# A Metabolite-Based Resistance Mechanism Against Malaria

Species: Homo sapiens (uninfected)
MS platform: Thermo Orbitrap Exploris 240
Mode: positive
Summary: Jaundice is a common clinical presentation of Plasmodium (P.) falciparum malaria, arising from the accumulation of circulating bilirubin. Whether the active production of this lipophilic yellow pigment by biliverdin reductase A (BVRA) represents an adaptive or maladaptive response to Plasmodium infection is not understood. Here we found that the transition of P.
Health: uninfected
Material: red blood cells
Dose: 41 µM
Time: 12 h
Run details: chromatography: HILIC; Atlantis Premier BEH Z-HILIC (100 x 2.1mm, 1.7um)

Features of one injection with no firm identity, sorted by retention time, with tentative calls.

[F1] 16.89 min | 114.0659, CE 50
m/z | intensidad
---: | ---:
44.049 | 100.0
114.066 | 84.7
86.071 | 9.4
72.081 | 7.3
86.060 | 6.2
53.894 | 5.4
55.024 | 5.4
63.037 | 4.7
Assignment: [M+H]+ of C4H7N3O, probably Creatinine, CN1CC(=O)NC1=N. Class: Carboxylic acids and derivatives.
Possible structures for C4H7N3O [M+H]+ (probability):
  Creatinine, CN1CC(=O)NC1=N, p=0.86
  none of these, p=0.14
Peak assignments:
  114.066 = precursor
  86.071 = C3H8N3+ (CO lost)
  44.049 = C2H6N+ (C2H2N2O lost)

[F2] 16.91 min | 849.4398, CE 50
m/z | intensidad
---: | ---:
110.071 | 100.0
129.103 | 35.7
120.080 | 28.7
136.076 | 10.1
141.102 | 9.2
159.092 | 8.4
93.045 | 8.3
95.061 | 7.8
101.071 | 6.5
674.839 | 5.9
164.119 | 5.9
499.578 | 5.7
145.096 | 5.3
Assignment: Low-mass fragments fit 141.102 C7H13N2O+, 136.076 C8H10NO+, 120.080 C8H10N+, 110.071 C5H8N3+, 95.061 C5H7N2+, 93.045 C5H5N2+. Possible markers: 120.080 (phenylalanine immonium), 110.071 (histidine immonium). No formula scored well. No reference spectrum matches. The spectrum may be mixed.

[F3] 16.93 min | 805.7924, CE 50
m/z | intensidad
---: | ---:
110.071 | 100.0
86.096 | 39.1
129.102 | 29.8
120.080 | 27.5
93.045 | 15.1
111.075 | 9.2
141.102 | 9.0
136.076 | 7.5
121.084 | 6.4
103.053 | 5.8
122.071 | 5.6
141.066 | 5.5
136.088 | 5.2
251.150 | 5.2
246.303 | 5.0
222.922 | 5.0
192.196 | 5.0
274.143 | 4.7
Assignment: Low-mass fragments fit 141.102 C7H13N2O+, 141.066 C6H9N2O2+, 136.076 C8H10NO+, 129.102 C6H13N2O+, 122.071 C6H8N3+, 120.080 C8H10N+, 110.071 C5H8N3+, 93.045 C5H5N2+, 86.096 C5H12N+. Possible markers: 120.080 (phenylalanine immonium), 110.071 (histidine immonium), 86.096 (leucine or isoleucine immonium). No formula scored well. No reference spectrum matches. The spectrum may be mixed.

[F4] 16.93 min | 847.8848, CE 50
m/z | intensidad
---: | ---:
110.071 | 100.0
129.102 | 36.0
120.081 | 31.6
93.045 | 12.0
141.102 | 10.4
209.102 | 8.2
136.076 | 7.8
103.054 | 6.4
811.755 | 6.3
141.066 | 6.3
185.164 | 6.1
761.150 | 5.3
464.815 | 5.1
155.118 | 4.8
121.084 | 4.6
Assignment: Low-mass fragments fit 141.102 C7H13N2O+, 141.066 C6H9N2O2+, 136.076 C8H10NO+, 129.102 C6H13N2O+, 120.081 C8H10N+, 110.071 C5H8N3+, 103.054 C8H7+, 93.045 C5H5N2+. Possible markers: 120.081 (phenylalanine immonium), 110.071 (histidine immonium). No formula scored well. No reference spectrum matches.

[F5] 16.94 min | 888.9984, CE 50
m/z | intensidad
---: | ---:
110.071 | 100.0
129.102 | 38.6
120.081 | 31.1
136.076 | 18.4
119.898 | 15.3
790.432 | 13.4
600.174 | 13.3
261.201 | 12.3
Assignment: Low-mass fragments fit 136.076 C8H10NO+, 129.102 C6H13N2O+, 110.071 C5H8N3+. Possible markers: 136.076 (tyrosine immonium), 110.071 (histidine immonium). No formula scored well. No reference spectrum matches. The spectrum may be mixed.

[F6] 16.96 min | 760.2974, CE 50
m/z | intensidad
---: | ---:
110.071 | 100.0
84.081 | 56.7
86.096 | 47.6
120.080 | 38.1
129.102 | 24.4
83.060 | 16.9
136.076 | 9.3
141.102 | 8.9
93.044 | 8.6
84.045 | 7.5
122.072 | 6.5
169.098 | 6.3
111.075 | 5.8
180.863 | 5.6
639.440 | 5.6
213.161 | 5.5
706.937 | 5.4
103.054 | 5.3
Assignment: Low-mass fragments fit 141.102 C7H13N2O+, 136.076 C8H10NO+, 129.102 C6H13N2O+, 120.080 C8H10N+, 110.071 C5H8N3+, 103.054 C8H7+, 93.044 C5H5N2+, 86.096 C5H12N+, 84.081 C5H10N+, 84.045 C4H6NO+, 83.060 C4H7N2+. Possible markers: 120.080 (phenylalanine immonium), 110.071 (histidine immonium), 86.096 (leucine or isoleucine immonium). No formula scored well. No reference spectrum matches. The spectrum may be mixed.

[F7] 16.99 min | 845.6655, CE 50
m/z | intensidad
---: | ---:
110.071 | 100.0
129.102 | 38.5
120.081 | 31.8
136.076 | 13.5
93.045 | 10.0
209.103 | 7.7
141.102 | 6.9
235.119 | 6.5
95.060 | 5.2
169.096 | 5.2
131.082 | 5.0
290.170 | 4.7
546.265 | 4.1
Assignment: Low-mass fragments fit 141.102 C7H13N2O+, 136.076 C8H10NO+, 129.102 C6H13N2O+, 120.081 C8H10N+, 110.071 C5H8N3+, 95.060 C5H7N2+, 93.045 C5H5N2+. Possible markers: 120.081 (phenylalanine immonium), 110.071 (histidine immonium). No formula scored well. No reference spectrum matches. The spectrum may be mixed.

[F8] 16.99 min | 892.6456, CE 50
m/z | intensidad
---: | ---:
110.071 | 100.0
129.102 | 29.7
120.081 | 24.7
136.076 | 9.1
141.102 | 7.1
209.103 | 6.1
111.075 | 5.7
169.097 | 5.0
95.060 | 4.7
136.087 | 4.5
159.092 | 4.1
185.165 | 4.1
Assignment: Low-mass fragments fit 136.076 C8H10NO+, 129.102 C6H13N2O+, 120.081 C8H10N+, 110.071 C5H8N3+. Possible markers: 120.081 (phenylalanine immonium), 110.071 (histidine immonium). No formula scored well. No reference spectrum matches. The spectrum may be mixed.

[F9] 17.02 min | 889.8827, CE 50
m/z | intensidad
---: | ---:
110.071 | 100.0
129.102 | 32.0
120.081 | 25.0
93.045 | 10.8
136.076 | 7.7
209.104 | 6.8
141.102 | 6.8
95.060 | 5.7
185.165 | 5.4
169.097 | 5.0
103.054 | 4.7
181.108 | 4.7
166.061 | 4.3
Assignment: Low-mass fragments fit 169.097 C8H13N2O2+, 141.102 C7H13N2O+, 136.076 C8H10NO+, 129.102 C6H13N2O+, 120.081 C8H10N+, 110.071 C5H8N3+, 95.060 C5H7N2+, 93.045 C5H5N2+. Possible markers: 120.081 (phenylalanine immonium), 110.071 (histidine immonium). No formula scored well. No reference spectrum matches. The spectrum may be mixed.

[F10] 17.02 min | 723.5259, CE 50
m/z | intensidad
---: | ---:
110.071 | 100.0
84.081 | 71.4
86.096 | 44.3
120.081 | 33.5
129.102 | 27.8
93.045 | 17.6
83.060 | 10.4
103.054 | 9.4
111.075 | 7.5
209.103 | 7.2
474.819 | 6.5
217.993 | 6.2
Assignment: Low-mass fragments fit 129.102 C6H13N2O+, 120.081 C8H10N+, 110.071 C5H8N3+, 103.054 C8H7+, 93.045 C5H5N2+, 86.096 C5H12N+, 84.081 C5H10N+, 83.060 C4H7N2+. Possible markers: 120.081 (phenylalanine immonium), 110.071 (histidine immonium), 86.096 (leucine or isoleucine immonium). Candidate ion formulas, none certain: C39H71N4O8+ (score 0.19, explains 91%). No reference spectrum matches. The spectrum may be mixed.

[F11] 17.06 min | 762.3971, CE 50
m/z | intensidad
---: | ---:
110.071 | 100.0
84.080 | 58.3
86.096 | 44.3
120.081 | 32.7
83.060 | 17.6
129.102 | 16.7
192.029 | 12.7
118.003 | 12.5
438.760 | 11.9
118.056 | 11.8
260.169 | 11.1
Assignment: Low-mass fragments fit 129.102 C6H13N2O+, 120.081 C8H10N+, 110.071 C5H8N3+, 86.096 C5H12N+, 84.080 C5H10N+, 83.060 C4H7N2+. Possible markers: 120.081 (phenylalanine immonium), 110.071 (histidine immonium), 86.096 (leucine or isoleucine immonium). No formula scored well. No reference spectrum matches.

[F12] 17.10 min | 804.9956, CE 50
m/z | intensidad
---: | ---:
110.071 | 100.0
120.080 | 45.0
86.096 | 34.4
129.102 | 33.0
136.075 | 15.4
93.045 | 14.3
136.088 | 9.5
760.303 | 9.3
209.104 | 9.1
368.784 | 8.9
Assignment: Low-mass fragments fit 136.075 C8H10NO+, 129.102 C6H13N2O+, 120.080 C8H10N+, 110.071 C5H8N3+, 93.045 C5H5N2+, 86.096 C5H12N+. Possible markers: 136.075 (tyrosine immonium), 120.080 (phenylalanine immonium), 110.071 (histidine immonium). No formula scored well. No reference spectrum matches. The spectrum may be mixed.

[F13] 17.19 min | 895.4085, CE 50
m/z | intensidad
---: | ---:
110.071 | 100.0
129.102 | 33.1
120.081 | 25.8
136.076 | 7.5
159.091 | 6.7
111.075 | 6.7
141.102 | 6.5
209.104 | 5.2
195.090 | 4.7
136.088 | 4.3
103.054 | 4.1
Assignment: Low-mass fragments fit 159.091 C10H11N2+, 141.102 C7H13N2O+, 129.102 C6H13N2O+, 120.081 C8H10N+, 110.071 C5H8N3+. Possible markers: 120.081 (phenylalanine immonium), 110.071 (histidine immonium). No formula scored well. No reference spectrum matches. The spectrum may be mixed.

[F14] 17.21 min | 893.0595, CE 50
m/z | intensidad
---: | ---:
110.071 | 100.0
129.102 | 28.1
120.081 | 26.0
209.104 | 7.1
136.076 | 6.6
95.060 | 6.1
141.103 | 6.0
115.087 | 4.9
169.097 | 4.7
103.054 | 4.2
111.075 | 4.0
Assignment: Low-mass fragments fit 141.103 C7H13N2O+, 136.076 C8H10NO+, 129.102 C6H13N2O+, 120.081 C8H10N+, 110.071 C5H8N3+, 95.060 C5H7N2+. Possible markers: 120.081 (phenylalanine immonium), 110.071 (histidine immonium). No formula scored well. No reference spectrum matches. The spectrum may be mixed.

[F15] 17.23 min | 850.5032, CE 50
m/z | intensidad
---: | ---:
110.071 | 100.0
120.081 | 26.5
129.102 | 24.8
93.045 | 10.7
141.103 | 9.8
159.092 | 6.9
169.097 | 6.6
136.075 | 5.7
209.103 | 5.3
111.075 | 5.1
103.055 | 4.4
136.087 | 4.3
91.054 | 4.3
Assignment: Low-mass fragments fit 169.097 C8H13N2O2+, 159.092 C10H11N2+, 136.075 C8H10NO+, 129.102 C6H13N2O+, 120.081 C8H10N+, 110.071 C5H8N3+, 93.045 C5H5N2+. Possible markers: 120.081 (phenylalanine immonium), 110.071 (histidine immonium). No formula scored well. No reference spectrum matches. The spectrum may be mixed.
